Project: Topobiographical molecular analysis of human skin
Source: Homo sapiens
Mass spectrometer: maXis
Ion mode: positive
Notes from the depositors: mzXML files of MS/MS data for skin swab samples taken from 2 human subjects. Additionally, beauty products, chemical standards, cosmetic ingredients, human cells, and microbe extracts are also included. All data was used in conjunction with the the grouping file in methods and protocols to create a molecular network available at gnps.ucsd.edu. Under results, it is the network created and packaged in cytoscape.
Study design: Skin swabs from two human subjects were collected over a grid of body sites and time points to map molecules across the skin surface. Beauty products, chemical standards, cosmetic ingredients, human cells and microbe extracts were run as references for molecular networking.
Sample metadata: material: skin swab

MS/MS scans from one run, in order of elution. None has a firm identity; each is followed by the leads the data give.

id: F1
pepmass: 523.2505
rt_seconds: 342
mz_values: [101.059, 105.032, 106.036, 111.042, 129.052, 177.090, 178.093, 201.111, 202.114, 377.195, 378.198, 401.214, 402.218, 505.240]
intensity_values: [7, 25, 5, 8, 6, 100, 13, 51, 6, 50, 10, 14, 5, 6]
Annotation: Best ion formula, uncertain: C27H39O10+.
Annotated peaks: 101.059 C5H9O2+; 105.032 C7H5O+; 111.042 C6H7O2+; 177.090 C11H13O2+; 201.111 C10H17O4+; 377.195 C21H29O6+; 401.214 C20H33O8+; 505.240 C27H37O9+

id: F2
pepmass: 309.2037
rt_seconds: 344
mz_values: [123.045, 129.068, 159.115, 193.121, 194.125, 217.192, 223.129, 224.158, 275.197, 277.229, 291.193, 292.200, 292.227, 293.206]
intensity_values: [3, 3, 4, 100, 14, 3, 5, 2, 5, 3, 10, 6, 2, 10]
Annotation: A weak lead: FA 18:4;O2, C18H28O4, [M+H]+.
Annotated peaks: 193.121 C12H17O2+; 223.129 C13H19O3+; 291.193 C18H27O3+

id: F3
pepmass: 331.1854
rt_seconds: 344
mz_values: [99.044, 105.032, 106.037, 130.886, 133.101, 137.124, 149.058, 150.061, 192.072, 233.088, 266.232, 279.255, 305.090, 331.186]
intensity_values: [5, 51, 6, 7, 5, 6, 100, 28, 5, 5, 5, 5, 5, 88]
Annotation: Best ion formula, uncertain: C18H28NaO4+. A better scan would help confirm this.
Chance of each structure for C18H28O4 [M+Na]+: 2-(2-heptoxyethoxy)ethyl benzoate, CCCCCCCOCCOCCOC(=O)c1ccccc1 24%; other 76%
Annotated peaks: 99.044 C5H7O2+; 133.101 C10H13+; 331.186 C18H28NaO4+ precursor

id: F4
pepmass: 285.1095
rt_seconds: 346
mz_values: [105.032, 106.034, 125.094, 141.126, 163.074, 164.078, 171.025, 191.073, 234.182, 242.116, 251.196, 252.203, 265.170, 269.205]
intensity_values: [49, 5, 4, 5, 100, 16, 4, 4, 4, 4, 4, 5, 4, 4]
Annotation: Tentatively CC(COC(=O)c1ccccc1)OC(=O)c1ccccc1 (C17H16O4, [M+H]+). Class: Benzene and substituted derivatives.
Chance of each structure for C17H16O4 [M+H]+: CC(COC(=O)c1ccccc1)OC(=O)c1ccccc1 64%; 3-benzoyloxypropyl benzoate, O=C(OCCCOC(=O)c1ccccc1)c1ccccc1 14%; other 22%
Annotated peaks: 105.032 C7H5O+; 163.074 C10H11O2+

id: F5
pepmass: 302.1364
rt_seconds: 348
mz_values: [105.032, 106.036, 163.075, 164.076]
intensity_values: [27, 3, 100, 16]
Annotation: [M+NH4]+ of C17H16O4, probably CC(COC(=O)c1ccccc1)OC(=O)c1ccccc1. Class: Benzene and substituted derivatives.
Chance of each structure for C17H16O4 [M+NH4]+: CC(COC(=O)c1ccccc1)OC(=O)c1ccccc1 80%; other 20%
Annotated peaks: 105.032 C7H5O+ benzoyl; 163.075 C10H11O2+

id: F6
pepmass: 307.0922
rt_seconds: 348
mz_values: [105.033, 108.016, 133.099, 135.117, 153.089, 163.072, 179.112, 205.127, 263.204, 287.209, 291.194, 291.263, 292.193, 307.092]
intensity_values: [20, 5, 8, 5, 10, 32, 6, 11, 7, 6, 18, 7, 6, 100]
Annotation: Ion formula C17H16NaO4+; adduct and structure open. This ion alone may not settle the call.

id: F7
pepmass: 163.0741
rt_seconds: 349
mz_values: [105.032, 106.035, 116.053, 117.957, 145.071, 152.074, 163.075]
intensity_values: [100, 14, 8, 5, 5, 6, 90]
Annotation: Best ion formula, uncertain: C10H11O2+. A better scan would help confirm this.
Chance of each structure for C10H10O2 [M+H]+: Benzoylacetone, CC(=O)CC(=O)c1ccccc1 30%; Allyl benzoate, C=CCOC(=O)c1ccccc1 7%; other 63%
Annotated peaks: 105.032 C7H5O+; 163.075 C10H11O2+ precursor

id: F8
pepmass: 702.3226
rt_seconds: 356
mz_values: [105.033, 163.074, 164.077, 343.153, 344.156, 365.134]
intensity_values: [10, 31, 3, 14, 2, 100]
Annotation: Best ion formula, uncertain: C40H48NO10+. This ion alone may not settle the call.
Annotated peaks: 105.033 C7H5O+; 163.074 C10H11O2+; 343.153 C20H23O5+

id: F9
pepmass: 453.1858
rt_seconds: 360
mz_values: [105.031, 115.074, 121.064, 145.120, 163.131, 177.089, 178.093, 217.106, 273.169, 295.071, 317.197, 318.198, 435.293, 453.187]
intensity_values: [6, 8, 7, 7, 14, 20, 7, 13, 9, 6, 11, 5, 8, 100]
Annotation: Best ion formula, uncertain: C24H30NaO7+. This ion alone may not settle the call.
Annotated peaks: 115.074 C6H11O2+; 121.064 C8H9O+; 145.120 C8H17O2+; 163.131 C8H19O3+; 217.106 C10H17O5+; 273.169 C14H25O5+; 453.187 C24H30NaO7+ precursor

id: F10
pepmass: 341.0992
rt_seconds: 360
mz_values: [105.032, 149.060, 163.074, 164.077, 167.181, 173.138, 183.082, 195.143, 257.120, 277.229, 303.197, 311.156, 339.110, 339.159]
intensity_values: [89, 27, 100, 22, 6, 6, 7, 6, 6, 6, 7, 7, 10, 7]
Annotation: Best ion formula, uncertain: C19H17O6+. A better scan would help confirm this.
Annotated peaks: 105.032 C7H5O+; 149.060 C9H9O2+; 163.074 C10H11O2+

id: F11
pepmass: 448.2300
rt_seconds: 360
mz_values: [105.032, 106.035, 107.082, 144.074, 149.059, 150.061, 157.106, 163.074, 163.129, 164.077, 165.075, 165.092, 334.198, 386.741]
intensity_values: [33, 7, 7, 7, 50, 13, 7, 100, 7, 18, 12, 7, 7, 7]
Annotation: Ion C24H34NO7+, likely [M+NH4]+ of C24H30O7; structure open. A better scan would help confirm this.
Annotated peaks: 105.032 C7H5O+; 149.059 C9H9O2+; 163.074 C10H11O2+; 165.075 C6H13O5+; 334.198 C19H28NO4+

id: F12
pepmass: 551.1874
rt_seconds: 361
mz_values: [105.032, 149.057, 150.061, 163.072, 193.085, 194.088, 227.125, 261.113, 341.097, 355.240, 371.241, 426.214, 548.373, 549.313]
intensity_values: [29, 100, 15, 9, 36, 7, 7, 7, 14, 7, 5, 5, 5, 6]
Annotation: Ion C30H31O10+, likely [M+H]+ of C30H30O10; structure open. Class: Benzene and substituted derivatives. A better scan would help confirm this.
Chance of each structure for C30H30O10 [M+H]+: O=C(OCCOCCOC(=O)c1ccccc1C(=O)OCCOCCOC(=O)c1ccccc1)c1ccccc1 (in silico) 18%; other 82%
Annotated peaks: 105.032 C7H5O+; 149.057 C9H9O2+; 193.085 C11H13O3+; 227.125 C12H19O4+; 261.113 C15H17O4+; 341.097 C19H17O6+

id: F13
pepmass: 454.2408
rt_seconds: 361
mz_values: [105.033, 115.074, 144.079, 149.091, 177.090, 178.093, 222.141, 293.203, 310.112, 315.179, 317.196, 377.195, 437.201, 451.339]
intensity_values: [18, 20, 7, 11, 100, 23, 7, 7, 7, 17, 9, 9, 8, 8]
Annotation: Ion C23H36NO8+, likely [M+NH4]+ of C23H32O8; structure open. A better scan would help confirm this.
Annotated peaks: 105.033 C7H5O+; 115.074 C6H11O2+; 177.090 C11H13O2+; 315.179 C16H27O6+; 317.196 C16H29O6+; 377.195 C21H29O6+

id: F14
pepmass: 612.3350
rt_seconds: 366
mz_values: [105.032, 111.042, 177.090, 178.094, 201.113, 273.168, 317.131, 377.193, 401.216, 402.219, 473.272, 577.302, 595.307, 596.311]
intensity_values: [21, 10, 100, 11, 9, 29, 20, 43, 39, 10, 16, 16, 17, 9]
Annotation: Ion C31H50NO11+, likely [M+NH4]+ of C31H46O11; structure open.
Annotated peaks: 105.032 C7H5O+; 111.042 C6H7O2+; 177.090 C11H13O2+; 273.168 C14H25O5+; 317.131 C25H17+; 377.193 C21H29O6+; 401.216 C20H33O8+; 473.272 C24H41O9+; 577.302 C31H45O10+; 595.307 C31H47O11+

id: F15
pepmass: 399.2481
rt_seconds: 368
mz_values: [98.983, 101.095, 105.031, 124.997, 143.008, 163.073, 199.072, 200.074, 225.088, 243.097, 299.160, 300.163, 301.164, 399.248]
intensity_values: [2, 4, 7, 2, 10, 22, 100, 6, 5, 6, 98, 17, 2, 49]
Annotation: [M+H]+ of C18H39O7P, probably Tri(butoxyethyl)phosphate, CCCCOCCOP(=O)(OCCOCCCC)OCCOCCCC. Class: Organic phosphoric acids and derivatives.
Chance of each structure for C18H39O7P [M+H]+: Tri(butoxyethyl)phosphate, CCCCOCCOP(=O)(OCCOCCCC)OCCOCCCC 88%; other 12%
Annotated peaks: 101.095 C6H13O+; 143.008 C2H8O5P+; 163.073 C10H11O2+; 199.072 C6H16O5P+; 225.088 C8H18O5P+; 243.097 C8H20O6P+; 299.160 C12H28O6P+; 399.248 C18H40O7P+ precursor

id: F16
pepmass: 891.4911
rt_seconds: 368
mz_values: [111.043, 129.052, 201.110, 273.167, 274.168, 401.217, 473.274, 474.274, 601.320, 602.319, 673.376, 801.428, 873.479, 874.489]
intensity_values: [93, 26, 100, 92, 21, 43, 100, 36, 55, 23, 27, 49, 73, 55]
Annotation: Best ion formula, uncertain: C44H75O18+.
Annotated peaks: 111.043 C6H7O2+; 201.110 C10H17O4+; 273.167 C14H25O5+; 401.217 C20H33O8+; 473.274 C24H41O9+; 601.320 C30H49O12+; 673.376 C34H57O13+; 873.479 C44H73O17+

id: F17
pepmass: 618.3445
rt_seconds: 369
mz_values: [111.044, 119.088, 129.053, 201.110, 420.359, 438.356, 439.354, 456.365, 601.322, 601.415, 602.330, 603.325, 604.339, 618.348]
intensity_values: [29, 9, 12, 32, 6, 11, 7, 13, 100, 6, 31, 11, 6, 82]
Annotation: Tentatively (AA-BD)3 cyclic, O=C1CCCCC(=O)OCCCCOC(=O)CCCCC(=O)OCCCCOC(=O)CCCCC(=O)OCCCCO1 (C30H48O12, [M+NH4]+). A better scan would help confirm this.
Chance of each structure for C30H48O12 [M+NH4]+: (AA-BD)3 cyclic, O=C1CCCCC(=O)OCCCCOC(=O)CCCCC(=O)OCCCCOC(=O)CCCCC(=O)OCCCCO1 54%; CCC1CC(=O)OC(CC)CC(=O)OC(CC)CC(=O)OC(CC)CC(=O)OC(CC)CC(=O)OC(CC)CC(=O)O1 3%; other 43%
Annotated peaks: 111.044 C6H7O2+; 129.053 C6H9O3+; 201.110 C10H17O4+; 438.356 C26H48NO4+; 456.365 C26H50NO5+; 601.322 C30H49O12+; 618.348 C30H52NO12+ precursor

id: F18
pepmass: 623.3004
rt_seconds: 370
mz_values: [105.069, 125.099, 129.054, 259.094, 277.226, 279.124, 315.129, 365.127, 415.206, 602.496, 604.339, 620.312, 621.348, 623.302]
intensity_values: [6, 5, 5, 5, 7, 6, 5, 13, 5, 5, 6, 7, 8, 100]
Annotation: Best ion formula, uncertain: C30H48NaO12+. This ion alone may not settle the call.
Annotated peaks: 105.069 C8H9+; 129.054 C6H9O3+; 279.124 C15H19O5+; 315.129 C11H23O10+; 415.206 C22H32NaO6+; 623.302 C30H48NaO12+ precursor

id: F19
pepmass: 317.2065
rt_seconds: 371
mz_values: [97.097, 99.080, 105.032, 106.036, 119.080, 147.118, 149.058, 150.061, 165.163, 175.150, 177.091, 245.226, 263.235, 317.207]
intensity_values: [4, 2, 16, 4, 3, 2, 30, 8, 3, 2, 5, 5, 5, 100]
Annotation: Best ion formula, uncertain: C18H30NaO3+. This ion alone may not settle the call.
Annotated peaks: 99.080 C6H11O+; 165.163 C12H21+; 177.091 C11H13O2+; 317.207 C18H30NaO3+ precursor

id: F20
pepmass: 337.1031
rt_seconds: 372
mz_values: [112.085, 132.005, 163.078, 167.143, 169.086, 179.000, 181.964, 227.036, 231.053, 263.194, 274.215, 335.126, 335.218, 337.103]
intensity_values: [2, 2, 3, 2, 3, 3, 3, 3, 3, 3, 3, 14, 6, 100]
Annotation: Ion formula C18H18NaO5+; adduct and structure open. This ion alone may not settle the call.

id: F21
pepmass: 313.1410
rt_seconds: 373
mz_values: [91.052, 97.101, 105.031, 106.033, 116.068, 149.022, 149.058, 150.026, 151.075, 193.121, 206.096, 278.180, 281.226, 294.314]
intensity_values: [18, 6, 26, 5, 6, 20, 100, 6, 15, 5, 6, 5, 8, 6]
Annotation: Ion C19H21O4+, likely [M+H]+ of C19H20O4; structure open. A better scan would help confirm this.
Annotated peaks: 91.052 C7H7+; 97.101 C7H13+; 105.031 C7H5O+; 149.022 C8H5O3+; 149.058 C9H9O2+; 151.075 C9H11O2+; 193.121 C12H17O2+

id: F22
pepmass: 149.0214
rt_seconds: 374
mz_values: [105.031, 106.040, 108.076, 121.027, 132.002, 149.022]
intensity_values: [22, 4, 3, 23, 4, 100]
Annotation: Best ion formula, uncertain: C6H6NaO3+.
Chance of each structure for C6H6O3 [M+Na]+: Methyl 2-furoate, COC(=O)c1ccco1 35%; other 65%
Annotated peaks: 105.031 C5H6NaO+; 121.027 C5H6NaO2+; 149.022 C6H6NaO3+ precursor

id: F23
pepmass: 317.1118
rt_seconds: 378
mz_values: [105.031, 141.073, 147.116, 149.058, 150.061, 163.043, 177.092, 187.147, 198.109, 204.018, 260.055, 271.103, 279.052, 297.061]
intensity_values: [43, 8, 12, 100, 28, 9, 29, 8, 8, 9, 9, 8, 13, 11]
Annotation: Best ion formula, uncertain: C15H22ClO5+. A better scan would help confirm this.
Chance of each structure for C15H21ClO5 [M+H]+: 2-[2-[2-(2-chloroethoxy)ethoxy]ethoxy]ethyl benzoate, O=C(OCCOCCOCCOCCCl)c1ccccc1 (in silico) 11%; other 89%
Annotated peaks: 105.031 C7H5O+; 147.116 C11H15+; 149.058 C9H9O2+; 177.092 C11H13O2+; 187.147 C14H19+

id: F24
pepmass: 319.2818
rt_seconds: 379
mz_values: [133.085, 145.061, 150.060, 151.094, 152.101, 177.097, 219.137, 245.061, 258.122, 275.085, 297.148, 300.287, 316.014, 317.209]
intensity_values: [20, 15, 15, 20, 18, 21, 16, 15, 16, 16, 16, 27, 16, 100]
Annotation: Best ion formula, uncertain: C18H39O4+. A better scan would help confirm this. Much of the strong signal is not assigned to this ion.

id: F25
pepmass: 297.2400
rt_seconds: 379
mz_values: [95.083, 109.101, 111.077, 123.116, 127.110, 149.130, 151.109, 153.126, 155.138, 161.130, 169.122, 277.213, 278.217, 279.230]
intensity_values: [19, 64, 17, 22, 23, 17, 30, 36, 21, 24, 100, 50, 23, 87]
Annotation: Best ion formula, uncertain: C18H33O3+.
Annotated peaks: 95.083 C7H11+; 109.101 C8H13+; 123.116 C9H15+; 127.110 C8H15O+; 149.130 C11H17+; 153.126 C10H17O+; 161.130 C12H17+; 169.122 C10H17O2+; 279.230 C18H31O2+

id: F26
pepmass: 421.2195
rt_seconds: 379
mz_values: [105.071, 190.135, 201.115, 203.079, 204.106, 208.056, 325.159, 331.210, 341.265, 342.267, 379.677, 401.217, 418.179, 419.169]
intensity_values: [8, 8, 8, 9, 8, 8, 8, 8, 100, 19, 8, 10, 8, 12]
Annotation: Ion C18H38NaO7S+, likely [M+Na]+ of C18H38O7S; structure open. Class: Organic sulfuric acids and derivatives. A better scan would help confirm this.
Chance of each structure for C18H38O7S [M+Na]+: 2-[2-(2-dodecoxyethoxy)ethoxy]ethyl hydrogen sulfate, CCCCCCCCCCCCOCCOCCOCCOS(=O)(=O)O 37%; other 63%
Annotated peaks: 105.071 C5H13S+; 341.265 C18H38NaO4+

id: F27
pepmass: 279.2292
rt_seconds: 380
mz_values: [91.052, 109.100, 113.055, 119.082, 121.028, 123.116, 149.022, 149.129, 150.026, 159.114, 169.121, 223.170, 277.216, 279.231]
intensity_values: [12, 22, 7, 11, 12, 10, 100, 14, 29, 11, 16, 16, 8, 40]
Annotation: Best ion formula, uncertain: C18H31O2+. A better scan would help confirm this. Much of the strong signal is not assigned to this ion.

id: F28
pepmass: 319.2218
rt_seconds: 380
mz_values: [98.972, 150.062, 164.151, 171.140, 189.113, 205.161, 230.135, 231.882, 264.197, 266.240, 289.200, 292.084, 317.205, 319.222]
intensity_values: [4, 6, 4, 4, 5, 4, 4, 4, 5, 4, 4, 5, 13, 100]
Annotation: Best ion formula, uncertain: C18H32NaO3+. This ion alone may not settle the call.

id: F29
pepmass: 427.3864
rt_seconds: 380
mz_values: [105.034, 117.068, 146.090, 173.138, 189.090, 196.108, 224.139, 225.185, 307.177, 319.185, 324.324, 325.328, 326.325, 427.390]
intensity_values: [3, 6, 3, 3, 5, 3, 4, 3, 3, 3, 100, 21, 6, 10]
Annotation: [M+H]+ of C25H50N2O3; a weak lead is carboxymethyl-dimethyl-[3-(octadecanoylamino)propyl]azanium, CCCCCCCCCCCCCCCCCC(=O)NCCC[N+](C)(C)CC(=O)[O-] or something close to it. A better scan would help confirm this.
Chance of each structure for C25H50N2O3 [M+H]+: carboxymethyl-dimethyl-[3-(octadecanoylamino)propyl]azanium, CCCCCCCCCCCCCCCCCC(=O)NCCC[N+](C)(C)CC(=O)[O-] 54%; CC(C)CCCCCCCCCCCCCCC(=O)NCCC[N+](C)(C)CC(=O)[O-] 4%; other 42%
Annotated peaks: 117.068 C9H9+; 324.324 C21H42NO+; 427.390 C25H51N2O3+ precursor
